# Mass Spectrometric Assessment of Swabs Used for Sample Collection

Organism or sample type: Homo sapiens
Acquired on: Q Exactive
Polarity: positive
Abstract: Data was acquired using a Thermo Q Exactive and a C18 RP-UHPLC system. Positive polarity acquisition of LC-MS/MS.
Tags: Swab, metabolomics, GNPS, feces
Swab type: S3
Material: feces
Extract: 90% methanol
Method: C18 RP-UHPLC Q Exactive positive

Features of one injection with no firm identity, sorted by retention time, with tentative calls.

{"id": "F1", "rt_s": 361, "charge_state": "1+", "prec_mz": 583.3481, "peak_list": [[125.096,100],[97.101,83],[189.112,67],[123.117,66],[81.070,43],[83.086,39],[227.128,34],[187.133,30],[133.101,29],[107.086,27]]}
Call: Formula candidates: C31H51O10+, score 0.81. Under C31H51O10+: fragment formulas: 227.128 C12H19O4+, 189.112 C9H17O4+, 187.133 C10H19O3+, 123.117 C9H15+, 107.086 C8H11+, 97.101 C7H13+, 83.086 C6H11+, 81.070 C6H9+.

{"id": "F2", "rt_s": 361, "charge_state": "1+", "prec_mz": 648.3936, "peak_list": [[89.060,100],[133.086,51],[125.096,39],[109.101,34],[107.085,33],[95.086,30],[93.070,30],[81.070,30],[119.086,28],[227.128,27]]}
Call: Best ion formula, uncertain: C32H58NO12+. Another ion of the same compound would help confirm this. (p = 0.73).
Assigned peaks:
- 227.128 C12H19O4+
- 119.086 C9H11+
- 109.101 C8H13+
- 107.085 C8H11+
- 95.086 C7H11+
- 93.070 C7H9+
- 89.060 C4H9O2+
- 81.070 C6H9+

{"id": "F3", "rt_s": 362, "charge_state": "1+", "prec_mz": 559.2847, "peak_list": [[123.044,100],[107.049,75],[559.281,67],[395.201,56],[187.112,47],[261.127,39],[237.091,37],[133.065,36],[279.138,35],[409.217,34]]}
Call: Formula candidates: C38H39O4+, score 0.52. If right, neutral C38H38O4, [M+H]+. Under C38H39O4+: fragments: 409.217 C29H29O2+, 395.201 C28H27O2+, 279.138 C19H19O2+, 261.127 C19H17O+, 237.091 C16H13O2+, 187.112 C13H15O+, 133.065 C9H9O+, 123.044 C7H7O2+, 107.049 C7H7O+.

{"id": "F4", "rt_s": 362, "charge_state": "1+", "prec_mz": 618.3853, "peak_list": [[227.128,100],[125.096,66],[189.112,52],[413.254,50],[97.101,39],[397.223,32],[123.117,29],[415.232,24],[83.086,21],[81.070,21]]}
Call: Best ion formula, uncertain: C31H56NO11+.
Assigned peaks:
- 415.232 C21H35O8+
- 413.254 C22H37O7+
- 397.223 C21H33O7+
- 227.128 C12H19O4+
- 189.112 C9H17O4+
- 123.117 C9H15+
- 97.101 C7H13+
- 83.086 C6H11+
- 81.070 C6H9+

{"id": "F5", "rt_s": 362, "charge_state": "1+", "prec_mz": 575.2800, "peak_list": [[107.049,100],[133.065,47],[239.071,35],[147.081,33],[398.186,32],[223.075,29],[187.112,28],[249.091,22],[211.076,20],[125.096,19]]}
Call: Fragments with one fitting formula: 107.049 C7H7O+. Formula candidates: C38H39O5+, score 0.48; C26H43N2O12+, score 0.32.

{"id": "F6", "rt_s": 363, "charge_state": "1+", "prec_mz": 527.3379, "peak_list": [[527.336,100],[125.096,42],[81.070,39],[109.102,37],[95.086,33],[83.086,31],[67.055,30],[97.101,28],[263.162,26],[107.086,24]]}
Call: Fragments with one fitting formula: 109.102 C8H13+, 107.086 C8H11+, 97.101 C7H13+, 95.086 C7H11+, 83.086 C6H11+, 81.070 C6H9+, 67.055 C5H7+.

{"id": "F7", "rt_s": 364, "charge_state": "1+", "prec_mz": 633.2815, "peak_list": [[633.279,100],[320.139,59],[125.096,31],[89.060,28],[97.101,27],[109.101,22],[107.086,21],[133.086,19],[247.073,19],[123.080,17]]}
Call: Fragments with one fitting formula: 123.080 C8H11O+, 109.101 C8H13+, 107.086 C8H11+, 97.101 C7H13+, 89.060 C4H9O2+. Formula candidates: C33H46O10P+, score 0.19.

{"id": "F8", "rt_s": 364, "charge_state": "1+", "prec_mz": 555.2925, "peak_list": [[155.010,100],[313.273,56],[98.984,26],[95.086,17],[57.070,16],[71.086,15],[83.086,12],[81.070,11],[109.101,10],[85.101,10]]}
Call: Probably LPI 16:0, C25H49O12P, as [M+H-H2O]+. (p = 0.83).
Assigned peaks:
- 313.273 C19H37O3+
- 155.010 C3H8O5P+
- 109.101 C8H13+
- 98.984 H4O4P+
- 95.086 C7H11+
- 85.101 C6H13+
- 83.086 C6H11+
- 81.070 C6H9+
- 71.086 C5H11+
- 57.070 C4H9+

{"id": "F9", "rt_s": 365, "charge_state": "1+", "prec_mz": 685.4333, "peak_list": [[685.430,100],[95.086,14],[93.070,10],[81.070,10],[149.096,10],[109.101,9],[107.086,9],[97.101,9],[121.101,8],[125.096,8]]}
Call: Fragments with one fitting formula: 149.096 C10H13O+, 109.101 C8H13+, 107.086 C8H11+, 97.101 C7H13+, 95.086 C7H11+, 93.070 C7H9+, 81.070 C6H9+. Formula candidates: C40H61O9+, score 0.10.

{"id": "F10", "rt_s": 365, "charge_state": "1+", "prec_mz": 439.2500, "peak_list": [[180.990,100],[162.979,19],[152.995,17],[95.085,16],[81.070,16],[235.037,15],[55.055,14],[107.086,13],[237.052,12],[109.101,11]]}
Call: Fragments with one fitting formula: 109.101 C8H13+, 107.086 C8H11+, 95.085 C7H11+, 81.070 C6H9+, 55.055 C4H7+.

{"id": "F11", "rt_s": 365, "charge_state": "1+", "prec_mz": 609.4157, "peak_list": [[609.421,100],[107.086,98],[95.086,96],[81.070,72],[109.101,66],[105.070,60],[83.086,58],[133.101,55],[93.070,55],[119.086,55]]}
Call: Formula candidates: C38H57O6+, score 0.89. Under C38H57O6+: main product ions: 119.086 C9H11+, 109.101 C8H13+, 107.086 C8H11+, 105.070 C8H9+, 95.086 C7H11+, 93.070 C7H9+, 83.086 C6H11+, 81.070 C6H9+. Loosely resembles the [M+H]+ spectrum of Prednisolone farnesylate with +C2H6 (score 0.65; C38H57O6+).

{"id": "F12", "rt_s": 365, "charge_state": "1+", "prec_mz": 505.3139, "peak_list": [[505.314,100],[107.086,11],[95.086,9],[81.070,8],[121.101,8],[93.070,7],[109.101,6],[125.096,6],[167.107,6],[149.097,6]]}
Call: Likely formula C24H50O8 ([M+K]+, ion C24H50KO8+). Another ion of the same compound would help confirm this. (p = 0.72).
Assigned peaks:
- 505.314 C24H50KO8+ (precursor)
- 167.107 C10H15O2+
- 149.097 C10H13O+
- 109.101 C8H13+
- 107.086 C8H11+
- 95.086 C7H11+
- 93.070 C7H9+
- 81.070 C6H9+

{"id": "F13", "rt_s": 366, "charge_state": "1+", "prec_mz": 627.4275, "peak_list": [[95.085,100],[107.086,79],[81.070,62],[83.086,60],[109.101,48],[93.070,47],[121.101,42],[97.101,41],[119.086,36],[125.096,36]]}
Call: Formula candidates: C38H59O7+, score 0.56; C35H63O7S+, score 0.11. If right, neutral C38H58O7, [M+H]+. Under C38H59O7+: main product ions: 119.086 C9H11+, 109.101 C8H13+, 107.086 C8H11+, 97.101 C7H13+, 95.085 C7H11+, 93.070 C7H9+, 83.086 C6H11+, 81.070 C6H9+. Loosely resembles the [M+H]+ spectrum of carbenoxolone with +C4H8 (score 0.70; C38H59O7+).

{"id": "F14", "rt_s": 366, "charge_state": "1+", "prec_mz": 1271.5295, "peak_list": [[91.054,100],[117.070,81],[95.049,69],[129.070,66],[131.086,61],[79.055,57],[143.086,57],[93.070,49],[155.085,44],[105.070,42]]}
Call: Fragments with one fitting formula: 155.085 C12H11+, 143.086 C11H11+, 131.086 C10H11+, 129.070 C10H9+, 117.070 C9H9+, 105.070 C8H9+, 95.049 C6H7O+, 93.070 C7H9+, 91.054 C7H7+, 79.055 C6H7+.

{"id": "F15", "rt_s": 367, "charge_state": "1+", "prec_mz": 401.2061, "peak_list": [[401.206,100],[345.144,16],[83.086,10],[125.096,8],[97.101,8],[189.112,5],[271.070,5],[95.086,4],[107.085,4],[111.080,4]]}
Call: Neutral losses: C4H8 to 345.144. Fragments with one fitting formula: 111.080 C7H11O+, 107.085 C8H11+, 97.101 C7H13+, 95.086 C7H11+, 83.086 C6H11+. Formula candidates: C22H29N2O5+, score 0.26; C18H35NaO6P+, score 0.10.
